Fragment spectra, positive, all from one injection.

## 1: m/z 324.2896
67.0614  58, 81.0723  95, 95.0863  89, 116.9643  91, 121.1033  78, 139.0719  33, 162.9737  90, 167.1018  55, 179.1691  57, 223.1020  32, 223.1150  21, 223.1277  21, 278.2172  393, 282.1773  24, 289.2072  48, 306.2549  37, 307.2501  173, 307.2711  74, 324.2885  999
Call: Ion formula probably C20H38NO2+. Retention time: 135 s.

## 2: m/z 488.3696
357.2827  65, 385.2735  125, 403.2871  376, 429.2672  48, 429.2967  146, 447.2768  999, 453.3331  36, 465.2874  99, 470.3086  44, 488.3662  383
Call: Ion formula probably C28H51NNaO4+. This ion alone may not settle the call. Retention time: 119 s.

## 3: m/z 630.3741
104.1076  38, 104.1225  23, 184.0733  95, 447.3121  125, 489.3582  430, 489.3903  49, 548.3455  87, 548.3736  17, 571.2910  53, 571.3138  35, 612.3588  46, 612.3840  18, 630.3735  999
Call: Losses from the precursor: C2H8NO4P to 489.3582. Low-mass fragments fit 104.1076 C5H14NO+. No formula scored well. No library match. Retention time: 142 s.

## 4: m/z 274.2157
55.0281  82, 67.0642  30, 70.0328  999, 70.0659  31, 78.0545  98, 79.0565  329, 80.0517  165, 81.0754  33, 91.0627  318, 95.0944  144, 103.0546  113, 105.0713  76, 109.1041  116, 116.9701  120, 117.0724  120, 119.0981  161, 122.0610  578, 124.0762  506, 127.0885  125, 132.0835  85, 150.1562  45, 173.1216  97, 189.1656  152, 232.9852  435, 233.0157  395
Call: Low-mass fragments fit 124.0762 C7H10NO+, 122.0610 C7H8NO+, 103.0546 C8H7+. No formula scored well. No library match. Retention time: 102 s.

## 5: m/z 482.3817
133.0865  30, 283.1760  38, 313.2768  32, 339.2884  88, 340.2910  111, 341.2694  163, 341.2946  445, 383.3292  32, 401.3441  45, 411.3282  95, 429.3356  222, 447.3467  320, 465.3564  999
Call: Losses from the precursor: NH3 to 465.3564, H2O + NH3 to 447.3467. Ranked ion formulas (unconfirmed): C28H52NO5+ 0.86. The first would be C28H48O5 as [M+NH4]+. Under C28H52NO5+: peaks explained: 465.3564 C28H49O5+, 447.3467 C28H47O4+, 429.3356 C28H45O3+, 411.3282 C28H43O2+, 401.3441 C27H45O2+, 341.2694 C20H37O4+, 339.2884 C21H39O3+. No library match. Retention time: 107 s.

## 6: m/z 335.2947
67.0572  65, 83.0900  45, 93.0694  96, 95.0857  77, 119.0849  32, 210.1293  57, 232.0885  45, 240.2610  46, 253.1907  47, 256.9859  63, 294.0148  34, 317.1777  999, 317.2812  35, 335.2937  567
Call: Ion formula probably C22H39O2+. A better scan would help confirm this. Much of the strong signal is not assigned to this ion. Retention time: 90 s.

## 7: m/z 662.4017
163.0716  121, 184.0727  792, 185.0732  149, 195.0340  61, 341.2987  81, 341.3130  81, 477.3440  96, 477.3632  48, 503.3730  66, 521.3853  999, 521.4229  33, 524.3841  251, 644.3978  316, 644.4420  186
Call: Ion formula probably C33H61NO10P+. Confidence 0.54. Retention time: 142 s.
Annotated peaks: 644.3978 C33H59NO9P+ (H2O lost) | 521.3853 C31H53O6+ (C2H8NO4P lost) | 503.3730 C31H51O5+ (C2H10NO5P lost) | 184.0727 C9H12O4+•

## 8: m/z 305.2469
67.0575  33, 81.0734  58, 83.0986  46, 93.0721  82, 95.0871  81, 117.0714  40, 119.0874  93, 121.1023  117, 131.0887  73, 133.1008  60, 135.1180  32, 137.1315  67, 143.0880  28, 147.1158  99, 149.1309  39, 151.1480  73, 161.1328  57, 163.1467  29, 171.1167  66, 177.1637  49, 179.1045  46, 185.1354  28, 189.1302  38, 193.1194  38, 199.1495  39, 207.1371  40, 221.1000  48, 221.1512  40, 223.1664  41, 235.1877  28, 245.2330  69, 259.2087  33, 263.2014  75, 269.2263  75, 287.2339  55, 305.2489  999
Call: Ion formula C20H33O2+; adduct and structure open. Retention time: 135 s.

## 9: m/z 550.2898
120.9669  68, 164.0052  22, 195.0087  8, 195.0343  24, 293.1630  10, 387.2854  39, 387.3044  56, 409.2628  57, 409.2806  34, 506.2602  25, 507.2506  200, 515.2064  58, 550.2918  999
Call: Likely the lipid LPE 22:5 (C27H46NO7P, [M+Na]+). Confidence 0.74. Retention time: 96 s.
Annotated peaks: 550.2918 C27H46NNaO7P+ (precursor) | 507.2506 C25H41NaO7P+ (C2H5N lost) | 387.3044 C22H44O3P+ (C5H2NNaO4 lost)

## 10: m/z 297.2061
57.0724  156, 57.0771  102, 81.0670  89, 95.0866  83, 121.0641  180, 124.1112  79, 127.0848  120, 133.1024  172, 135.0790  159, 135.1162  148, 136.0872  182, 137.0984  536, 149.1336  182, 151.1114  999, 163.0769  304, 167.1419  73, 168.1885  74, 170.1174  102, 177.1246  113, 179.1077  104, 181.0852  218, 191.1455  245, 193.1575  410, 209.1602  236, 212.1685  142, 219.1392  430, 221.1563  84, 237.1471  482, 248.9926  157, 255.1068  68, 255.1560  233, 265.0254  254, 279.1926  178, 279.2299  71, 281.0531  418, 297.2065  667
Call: Ion formula probably C17H29O4+. This spectrum alone may not be enough to confirm it. Retention time: 87 s.

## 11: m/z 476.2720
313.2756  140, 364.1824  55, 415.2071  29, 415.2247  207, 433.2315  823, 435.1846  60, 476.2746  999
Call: A weak lead: LPE 16:0, C21H44NO7P, [M+Na]+. Confidence 0.59. Retention time: 104 s.
Annotated peaks: 476.2746 C21H44NNaO7P+ (precursor) | 433.2315 C19H39NaO7P+ (C2H5N lost) | 415.2247 C19H37NaO6P+ (C2H7NO lost) | 313.2756 C19H37O3+ (C2H7NNaO4P lost)

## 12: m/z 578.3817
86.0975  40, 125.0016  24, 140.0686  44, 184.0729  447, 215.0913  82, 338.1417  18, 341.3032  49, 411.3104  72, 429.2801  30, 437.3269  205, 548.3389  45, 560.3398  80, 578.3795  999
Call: C29H57NO8P+; most likely C29H56NO8P as [M+H]+. No structure assigned. Likely class: Glycerophospholipids. Confidence 0.75. Retention time: 141 s.
Annotated peaks: 578.3795 C29H57NO8P+ (precursor) | 548.3389 C27H51NO8P+ (C2H6 lost) | 437.3269 C26H45O5+ (C3H12NO3P lost) | 411.3104 C24H43O5+ (C5H14NO3P lost) | 215.0913 C10H15O5+ | 184.0729 C5H15NO4P+ | 86.0975 C5H12N+

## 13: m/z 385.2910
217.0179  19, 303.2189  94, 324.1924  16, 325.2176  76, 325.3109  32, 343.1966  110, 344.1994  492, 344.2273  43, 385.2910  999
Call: Ion formula probably C20H42NaO5+. This ion alone may not settle the call. Retention time: 116 s.

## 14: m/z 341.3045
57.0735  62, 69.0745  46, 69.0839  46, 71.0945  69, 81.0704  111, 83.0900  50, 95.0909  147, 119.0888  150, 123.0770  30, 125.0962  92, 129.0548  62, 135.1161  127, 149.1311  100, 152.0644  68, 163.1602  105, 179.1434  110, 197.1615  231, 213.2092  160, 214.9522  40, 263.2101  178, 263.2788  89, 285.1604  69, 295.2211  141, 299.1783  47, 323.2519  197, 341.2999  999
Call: Ion formula probably C21H41O3+. Retention time: 93 s.

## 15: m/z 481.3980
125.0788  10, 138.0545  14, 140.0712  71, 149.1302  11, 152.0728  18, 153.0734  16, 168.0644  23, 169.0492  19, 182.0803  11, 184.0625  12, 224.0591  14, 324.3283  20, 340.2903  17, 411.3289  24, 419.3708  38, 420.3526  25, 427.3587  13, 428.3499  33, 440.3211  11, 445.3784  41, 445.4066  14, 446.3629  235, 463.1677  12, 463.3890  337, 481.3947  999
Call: Losses from the precursor: H2O to 463.3890, H2O + NH3 to 446.3629, 2 H2O to 445.3784. Ranked ion formulas (unconfirmed): C28H53N2O4+ 0.94. The first would be C28H52N2O4 as [M+H]+. Under C28H53N2O4+: fragments: 463.3890 C28H51N2O3+, 446.3629 C28H48NO3+, 445.3784 C28H49N2O2+, 324.3283 C21H42NO+, 169.0492 C8H9O4+, 140.0712 C7H10NO2+, 138.0545 C7H8NO2+. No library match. Retention time: 138 s.

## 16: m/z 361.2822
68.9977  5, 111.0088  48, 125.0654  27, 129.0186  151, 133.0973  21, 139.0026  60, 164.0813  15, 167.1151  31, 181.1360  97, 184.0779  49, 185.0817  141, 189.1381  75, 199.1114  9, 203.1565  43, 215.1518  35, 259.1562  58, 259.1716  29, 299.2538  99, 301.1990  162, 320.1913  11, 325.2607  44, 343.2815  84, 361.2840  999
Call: Low-mass fragments fit 133.0973 C5H13N2O2+, 111.0088 C5H3O3+. No formula scored well. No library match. Retention time: 87 s.

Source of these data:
Study organism: Homo sapiens/Rattus norvegicus
Method: QTOF positive mode
Project: Metabolomics Workbench ST000661 - GNPS - CHOICE clinical weight loss study
